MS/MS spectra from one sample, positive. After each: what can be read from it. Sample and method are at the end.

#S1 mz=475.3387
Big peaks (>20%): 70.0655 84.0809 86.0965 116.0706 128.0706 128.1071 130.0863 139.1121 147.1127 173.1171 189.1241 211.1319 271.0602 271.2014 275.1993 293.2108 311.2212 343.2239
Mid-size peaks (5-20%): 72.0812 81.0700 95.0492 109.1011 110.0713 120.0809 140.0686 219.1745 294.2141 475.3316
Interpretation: Fragments with one fitting formula: 147.1127 C6H15N2O2+, 139.1121 C9H15O+, 120.0809 C8H10N+, 116.0706 C5H10NO2+, 109.1011 C8H13+, 86.0965 C5H12N+, 84.0809 C5H10N+, 81.0700 C6H9+, 72.0812 C4H10N+, 70.0655 C4H8N+. Often a marker: 120.0809 (phenylalanine immonium), 86.0965 (leucine or isoleucine immonium), 84.0809 (lysine or pipecolate immonium); isomers are possible. No confident formula. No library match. Eluted at 181 s.

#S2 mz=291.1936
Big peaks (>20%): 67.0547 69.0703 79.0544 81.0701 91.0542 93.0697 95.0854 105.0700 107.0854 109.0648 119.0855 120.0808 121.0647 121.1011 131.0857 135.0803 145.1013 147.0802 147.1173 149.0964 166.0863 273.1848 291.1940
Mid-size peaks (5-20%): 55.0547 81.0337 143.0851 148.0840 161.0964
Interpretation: Fragments with one fitting formula: 145.1013 C11H13+, 143.0851 C11H11+, 121.1011 C9H13+, 119.0855 C9H11+, 107.0854 C8H11+, 105.0700 C8H9+, 95.0854 C7H11+, 93.0697 C7H9+, 91.0542 C7H7+, 81.0701 C6H9+, 81.0337 C5H5O+, 79.0544 C6H7+, 69.0703 C5H9+, 67.0547 C5H7+, 55.0547 C4H7+. Often a marker: 91.0542 (benzyl or tropylium); isomers are possible. No confident formula. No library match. Eluted at 178 s.

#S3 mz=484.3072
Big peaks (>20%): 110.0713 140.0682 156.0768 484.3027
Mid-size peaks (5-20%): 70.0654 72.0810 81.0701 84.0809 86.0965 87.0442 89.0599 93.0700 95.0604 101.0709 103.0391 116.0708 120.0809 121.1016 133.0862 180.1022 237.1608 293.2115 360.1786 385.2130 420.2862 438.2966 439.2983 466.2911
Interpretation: Best ion formula, uncertain: C29H42NO5+. This spectrum alone may not be enough to confirm it. Eluted at 178 s.

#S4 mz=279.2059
Big peaks (>20%): 120.0808 [C8H10N+] 179.1543 [C11H19N2+] 279.2064 [C16H27N2O2+ precursor]
Mid-size peaks (5-20%): 55.0548 [C4H7+] 86.0965 [C5H12N+] 101.0597 [C5H9O2+] 121.0842 123.0917 [C7H11N2+] 137.0597 [C8H9O2+]
Small peaks (<5%): 74.0715 83.0493 [C5H7O+] 84.0808 [C5H10N+] 95.0858 132.1020 137.1072 144.0807 149.0231 163.0756 [C10H11O2+] 177.0908 223.1446 243.1379 262.1443
Interpretation: Best ion formula, uncertain: C16H27N2O2+. Estimated probability 0.84. Eluted at 168 s.

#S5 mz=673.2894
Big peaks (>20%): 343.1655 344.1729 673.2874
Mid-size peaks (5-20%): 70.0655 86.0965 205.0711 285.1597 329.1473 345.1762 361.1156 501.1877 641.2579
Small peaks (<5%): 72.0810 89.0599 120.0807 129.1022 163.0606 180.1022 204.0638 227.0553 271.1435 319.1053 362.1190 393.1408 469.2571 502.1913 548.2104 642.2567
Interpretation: Fragments with one fitting formula: 86.0965 C5H12N+, 70.0655 C4H8N+. No confident formula. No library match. Eluted at 171 s.

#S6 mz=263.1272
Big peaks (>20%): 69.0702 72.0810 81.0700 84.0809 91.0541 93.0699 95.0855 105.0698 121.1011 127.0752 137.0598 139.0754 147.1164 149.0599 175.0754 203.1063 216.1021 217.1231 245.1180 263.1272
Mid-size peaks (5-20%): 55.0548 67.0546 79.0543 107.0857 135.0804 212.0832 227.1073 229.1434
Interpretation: Precursor loses H2O to 245.1180, 2 H2O to 227.1073, CH2O2 to 217.1231, C2H4O2 to 203.1063. Fragments with one fitting formula: 147.1164 C11H15+, 121.1011 C9H13+, 107.0857 C8H11+, 105.0698 C8H9+, 95.0855 C7H11+, 93.0699 C7H9+, 91.0541 C7H7+, 84.0809 C5H10N+, 81.0700 C6H9+, 79.0543 C6H7+, 72.0810 C4H10N+, 69.0702 C5H9+, 67.0546 C5H7+, 55.0548 C4H7+. Often a marker: 91.0541 (benzyl or tropylium), 84.0809 (lysine or pipecolate immonium); isomers are possible. No confident formula. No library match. Eluted at 176 s.

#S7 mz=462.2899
Big peaks (>20%): 104.0528 [C4H10NS+] 133.0318 [C5H9O2S+] 150.0584 [C5H12NO2S+] 180.1019 [C10H14NO2+]
Mid-size peaks (5-20%): 56.0500 [C3H6N+] 102.0550 [C4H8NO2+] 125.0961 [C8H13O+] 151.0623
Small peaks (<5%): 61.0110 70.0654 71.0858 81.0702 83.0857 86.0965 [C5H12N+] 97.1014 [C7H13+] 99.0805 107.0856 157.0608 181.1050 189.1120 [C9H17O4+]
Interpretation: Best ion formula, uncertain: C23H44NO6S+. Estimated probability 0.72. Eluted at 177 s.

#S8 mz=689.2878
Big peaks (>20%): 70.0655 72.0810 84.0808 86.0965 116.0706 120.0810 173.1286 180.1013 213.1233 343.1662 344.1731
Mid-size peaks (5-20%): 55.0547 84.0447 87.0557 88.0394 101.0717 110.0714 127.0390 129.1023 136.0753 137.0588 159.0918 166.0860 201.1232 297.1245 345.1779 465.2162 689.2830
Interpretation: Fragments with one fitting formula: 159.0918 C10H11N2+, 120.0810 C8H10N+, 116.0706 C5H10NO2+, 101.0717 C4H9N2O+, 88.0394 C3H6NO2+, 87.0557 C3H7N2O+, 86.0965 C5H12N+, 84.0808 C5H10N+, 84.0447 C4H6NO+, 72.0810 C4H10N+, 70.0655 C4H8N+, 55.0547 C4H7+. Often a marker: 120.0810 (phenylalanine immonium), 86.0965 (leucine or isoleucine immonium), 84.0808 (lysine or pipecolate immonium); isomers are possible. No confident formula. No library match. Eluted at 170 s.

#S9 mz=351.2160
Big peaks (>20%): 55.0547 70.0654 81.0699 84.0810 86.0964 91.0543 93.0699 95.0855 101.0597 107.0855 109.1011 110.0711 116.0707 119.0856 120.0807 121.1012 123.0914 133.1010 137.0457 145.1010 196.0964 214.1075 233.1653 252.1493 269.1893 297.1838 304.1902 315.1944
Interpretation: Precursor loses 2 H2O to 315.1944, 3 H2O to 297.1838. Fragments with one fitting formula: 145.1010 C11H13+, 133.1010 C10H13+, 123.0914 C7H11N2+, 121.1012 C9H13+, 120.0807 C8H10N+, 119.0856 C9H11+, 116.0707 C5H10NO2+, 110.0711 C5H8N3+, 109.1011 C8H13+, 107.0855 C8H11+, 95.0855 C7H11+, 93.0699 C7H9+, 91.0543 C7H7+, 86.0964 C5H12N+, 84.0810 C5H10N+, 81.0699 C6H9+, 70.0654 C4H8N+, 55.0547 C4H7+. Often a marker: 120.0807 (phenylalanine immonium), 110.0711 (histidine immonium), 91.0543 (benzyl or tropylium); isomers are possible. No confident formula. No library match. Eluted at 170 s.

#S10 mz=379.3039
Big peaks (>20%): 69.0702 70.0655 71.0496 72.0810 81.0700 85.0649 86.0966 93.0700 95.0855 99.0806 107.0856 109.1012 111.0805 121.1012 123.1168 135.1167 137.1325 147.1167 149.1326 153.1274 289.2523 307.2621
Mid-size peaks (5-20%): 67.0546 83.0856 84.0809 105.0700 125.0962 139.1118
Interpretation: Fragments with one fitting formula: 149.1326 C11H17+, 147.1167 C11H15+, 137.1325 C10H17+, 135.1167 C10H15+, 123.1168 C9H15+, 121.1012 C9H13+, 109.1012 C8H13+, 107.0856 C8H11+, 105.0700 C8H9+, 95.0855 C7H11+, 93.0700 C7H9+, 86.0966 C5H12N+, 84.0809 C5H10N+, 83.0856 C6H11+, 81.0700 C6H9+, 72.0810 C4H10N+, 71.0496 C4H7O+, 70.0655 C4H8N+, 69.0702 C5H9+, 67.0546 C5H7+. Often a marker: 86.0966 (leucine or isoleucine immonium), 84.0809 (lysine or pipecolate immonium), 70.0655 (proline immonium); isomers are possible. No confident formula. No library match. Eluted at 169 s.

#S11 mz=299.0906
Big peaks (>20%): 107.0491 [C7H7O+] 253.0857 [C16H13O3+ (loss of CH2O2)]
Mid-size peaks (5-20%): 108.0525 130.0651 239.0702 [C15H11O3+ (loss of C2H4O2)] 281.0804 [C17H13O4+ (loss of H2O)]
Small peaks (<5%): 123.0438 145.0647 147.0440 161.0598 183.0803 187.0389 193.0495 [C10H9O4+] 205.0495 225.0912 240.0743 254.0891 282.0839 299.0906 [C17H15O5+ precursor]
Interpretation: Ion C17H15O5+, likely [M+H]+ of C17H14O5; structure open. Estimated probability 0.90. Eluted at 177 s.
Chance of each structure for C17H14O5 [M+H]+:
- O=C1C=C(c2ccc(O)cc2O)C(Cc2ccc(O)cc2)O1: 0.50
- Eutypoid D, O=C1OCC(Cc2ccc(O)cc2)=C1c1cc(O)cc(O)c1: 0.04
- O=C(O)C=C1c2ccc(O)cc2OC1Cc1ccc(O)cc1: 0.04
- other: 0.42

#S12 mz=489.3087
Big peaks (>20%): 70.0655 [C4H8N+] 72.0811 [C4H10N+] 84.0810 [C5H10N+] 86.0966 [C5H12N+] 89.0597 102.0913 [C5H12NO+] 107.0858 [C8H11+] 110.0715 [C5H8N3+] 116.0707 [C5H10NO2+] 120.0808 [C8H10N+] 133.0861 133.1010 [C10H13+] 140.0683 145.1015 [C11H13+] 156.0768 [C6H10N3O2+] 159.1173 [C12H15+] 166.0863 [C9H12NO2+] 177.0548 [C10H9O3+] 180.1022 [C10H14NO2+] 219.1746 [C15H23O+] 233.1653 [C14H21N2O+] 261.1621 345.1449 [C18H21N2O5+]
Mid-size peaks (5-20%): 81.0702 [C6H9+] 105.0701 [C8H9+] 121.1012 [C9H13+] 267.1703 [C14H23N2O3+] 303.1698 [C17H23N2O3+]
Interpretation: Ion C26H41N4O5+, likely [M+H]+ of C26H40N4O5; structure open. A better scan would help confirm this. Estimated probability 0.90. Eluted at 180 s.

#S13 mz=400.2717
Big peaks (>20%): 84.0810 311.1985 329.2106 [C21H29O3+ (loss of H9NO3)] 347.2219 [C21H31O4+ (loss of 2 H2O + NH3)] 400.2752
Mid-size peaks (5-20%): 67.0545 [C5H7+] 70.0654 72.0811 81.0699 [C6H9+] 86.0965 105.0701 [C8H9+] 107.0855 [C8H11+] 109.1011 [C8H13+] 116.0705 119.0858 [C9H11+] 121.1011 [C9H13+] 133.1015 [C10H13+] 145.1009 [C11H13+] 147.1170 [C11H15+] 159.1171 [C12H15+] 173.1327 [C13H17+] 265.1956 [C20H25+] 283.2057 [C20H27O+] 293.1898 301.2132 312.2039 330.2143 348.2239
Interpretation: Best ion formula, uncertain: C21H38NO6+. A better scan would help confirm this. Estimated probability 0.80. Eluted at 175 s.

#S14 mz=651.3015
Big peaks (>20%): 86.0966 [C5H12N+] 140.0706 [C7H10NO2+] 166.0864 [C9H12NO2+] 297.1234 [C17H17N2O3+] 313.1179 [C17H17N2O4+] 337.1181 [C19H17N2O4+] 338.1243 339.1334 [C19H19N2O4+] 369.1450 [C20H21N2O5+] 478.1970 [C26H28N3O6+] 479.2017 619.2768 [C33H39N4O8+ (loss of CH4O)]
Mid-size peaks (5-20%): 70.0654 [C4H8N+] 72.0810 [C4H10N+] 89.0598 120.0815 [C8H10N+] 124.0757 [C7H10NO+] 133.0859 174.0548 [C10H8NO2+] 204.0656 [C11H10NO3+] 307.1648 [C16H23N2O4+] 309.1234 [C18H17N2O3+] 310.1298 [C15H20NO6+] 340.1374 371.1606 [C20H23N2O5+] 385.1392 [C20H21N2O6+] 510.2240 [C27H32N3O7+] 620.2804
Interpretation: Ion C34H43N4O9+, likely [M+H]+ of C34H42N4O9; structure open. Estimated probability 0.87. Eluted at 172 s.

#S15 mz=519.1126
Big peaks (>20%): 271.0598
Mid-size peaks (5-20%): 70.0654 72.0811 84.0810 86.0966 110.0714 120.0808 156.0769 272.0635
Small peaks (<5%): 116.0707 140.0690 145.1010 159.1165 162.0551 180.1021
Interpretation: Fragments with one fitting formula: 120.0808 C8H10N+, 86.0966 C5H12N+, 84.0810 C5H10N+, 72.0811 C4H10N+, 70.0654 C4H8N+. Often a marker: 86.0966 (leucine or isoleucine immonium); isomers are possible. No confident formula. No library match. Eluted at 176 s.

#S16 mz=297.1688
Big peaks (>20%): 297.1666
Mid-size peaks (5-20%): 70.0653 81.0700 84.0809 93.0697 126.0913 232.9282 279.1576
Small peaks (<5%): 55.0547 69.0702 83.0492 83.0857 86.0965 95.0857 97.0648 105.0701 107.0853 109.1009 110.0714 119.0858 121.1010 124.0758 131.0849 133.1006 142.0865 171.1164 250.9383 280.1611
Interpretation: Precursor loses H2O to 279.1576. Fragments with one fitting formula: 133.1006 C10H13+, 131.0849 C10H11+, 121.1010 C9H13+, 119.0858 C9H11+, 109.1009 C8H13+, 107.0853 C8H11+, 105.0701 C8H9+, 95.0857 C7H11+, 93.0697 C7H9+, 86.0965 C5H12N+, 84.0809 C5H10N+, 83.0857 C6H11+, 81.0700 C6H9+, 70.0653 C4H8N+, 69.0702 C5H9+, 55.0547 C4H7+. Often a marker: 86.0965 (leucine or isoleucine immonium), 84.0809 (lysine or pipecolate immonium), 70.0653 (proline immonium); isomers are possible. No confident formula. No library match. Eluted at 170 s.

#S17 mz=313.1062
Big peaks (>20%): 249.0908 [C17H13O2+ (loss of CH2O2 + H2O)] 267.1012 [C17H15O3+ (loss of CH2O2)] 295.0958 [C18H15O4+ (loss of H2O)] 296.0991
Mid-size peaks (5-20%): 221.0961 [C16H13O+ (loss of C2H4O4)] 225.0910 [C15H13O2+ (loss of C3H4O3)] 250.0943 268.1045 277.0854 [C18H13O3+ (loss of 2 H2O)]
Small peaks (<5%): 107.0490 207.0804 222.0997 253.0857 [C16H13O3+ (loss of C2H4O2)] 313.1063 [C18H17O5+ precursor]
Interpretation: Ion C18H17O5+, likely [M+H]+ of C18H16O5; structure open. Estimated probability 0.88. Eluted at 173 s.

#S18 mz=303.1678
Big peaks (>20%): 124.0757 [C7H10NO+] 180.1019 [C10H14NO2+]
Mid-size peaks (5-20%): 95.0492 [C6H7O+] 181.1053 256.0947
Small peaks (<5%): 81.0701 84.0810 93.0700 95.0854 107.0854 109.1010 110.0712 120.0808 138.0911 303.1696 [C17H23N2O3+ precursor]
Interpretation: Best ion formula, uncertain: C17H23N2O3+. Estimated probability 0.53. Eluted at 176 s.

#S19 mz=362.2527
Big peaks (>20%): 67.0546 [C5H7+] 69.0702 [C5H9+] 81.0701 [C6H9+] 85.0649 [C5H9O+] 93.0699 [C7H9+] 95.0855 [C7H11+] 97.0648 [C6H9O+] 97.1011 [C7H13+] 99.0804 [C6H11O+] 107.0855 [C8H11+] 109.0648 [C7H9O+] 109.1012 [C8H13+] 111.0805 [C7H11O+] 119.0856 [C9H11+] 121.1012 [C9H13+] 123.1168 [C9H15+] 125.0960 [C8H13O+] 135.1168 [C10H15+] 137.0961 [C9H13O+] 145.1012 [C11H13+] 147.1165 [C11H15+] 149.1326 [C11H17+] 173.1175 [C9H17O3+] 188.0703 273.1844 [C18H25O2+ (loss of H11NO4)] 291.1950 [C18H27O3+ (loss of H9NO3)] 291.2670 309.2059 [C18H29O4+ (loss of 2 H2O + NH3)]
Interpretation: [M+NH4]+ of C18H32O6; a weak lead is delta14-9-PhytoF, CCC(O)C=CC(O)C1CC(O)C(CCCCCCCC(=O)O)O1 or something close to it. Estimated probability 0.57. Eluted at 178 s.
Chance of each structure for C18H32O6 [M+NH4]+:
- delta14-10-PhytoF, CCC(O)C=CC1OC(C(O)CCCCCCCC(=O)O)CC1O: 0.13
- delta14-9-PhytoF, CCC(O)C=CC(O)C1CC(O)C(CCCCCCCC(=O)O)O1: 0.09
- delta10-13-PhytoF, CCC1OC(C(O)C=CC(O)CCCCCCCC(=O)O)CC1O: 0.04
- FA 18:2+4O, CCC(O)C1CC(O)C(C=CC(O)CCCCCCCC(=O)O)O1: 0.04
- other: 0.70

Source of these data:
Organism: Mus musculus
Instrument: Q Exactive
Preparation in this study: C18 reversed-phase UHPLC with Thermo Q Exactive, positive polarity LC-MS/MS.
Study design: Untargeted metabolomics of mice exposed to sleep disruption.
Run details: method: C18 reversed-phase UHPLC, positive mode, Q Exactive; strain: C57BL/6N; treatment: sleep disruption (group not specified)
Project: ONR MouseStudy
Tags: Sleep disruption
